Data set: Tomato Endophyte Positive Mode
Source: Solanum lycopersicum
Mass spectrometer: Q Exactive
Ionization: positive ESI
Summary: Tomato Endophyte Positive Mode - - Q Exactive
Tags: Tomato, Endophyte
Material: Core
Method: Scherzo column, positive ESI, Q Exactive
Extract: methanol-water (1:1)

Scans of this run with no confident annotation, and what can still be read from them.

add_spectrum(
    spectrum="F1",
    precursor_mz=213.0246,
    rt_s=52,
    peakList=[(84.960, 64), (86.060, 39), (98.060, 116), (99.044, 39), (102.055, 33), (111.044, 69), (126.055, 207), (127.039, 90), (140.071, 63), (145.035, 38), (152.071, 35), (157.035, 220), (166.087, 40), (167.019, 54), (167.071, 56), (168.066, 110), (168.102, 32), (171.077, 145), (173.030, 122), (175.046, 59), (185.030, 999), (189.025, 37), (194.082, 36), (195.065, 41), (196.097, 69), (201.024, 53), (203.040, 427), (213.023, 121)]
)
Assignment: Losses from the precursor: CO to 185.030.

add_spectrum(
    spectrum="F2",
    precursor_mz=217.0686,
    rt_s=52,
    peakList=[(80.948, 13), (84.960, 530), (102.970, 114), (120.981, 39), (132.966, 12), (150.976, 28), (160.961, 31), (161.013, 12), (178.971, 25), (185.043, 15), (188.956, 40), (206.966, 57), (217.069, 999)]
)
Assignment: Reads as inorganic or metal-containing ion. A better scan would help confirm this.

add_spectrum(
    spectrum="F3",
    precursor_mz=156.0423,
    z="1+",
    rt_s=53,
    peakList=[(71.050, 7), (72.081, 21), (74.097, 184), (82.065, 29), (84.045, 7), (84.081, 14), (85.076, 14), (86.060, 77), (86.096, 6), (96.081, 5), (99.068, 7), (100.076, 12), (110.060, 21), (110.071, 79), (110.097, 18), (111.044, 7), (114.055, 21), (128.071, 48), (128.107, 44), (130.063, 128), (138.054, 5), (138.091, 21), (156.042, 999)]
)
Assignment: Ion formula probably C5H11KNO2+. This ion alone may not settle the call.
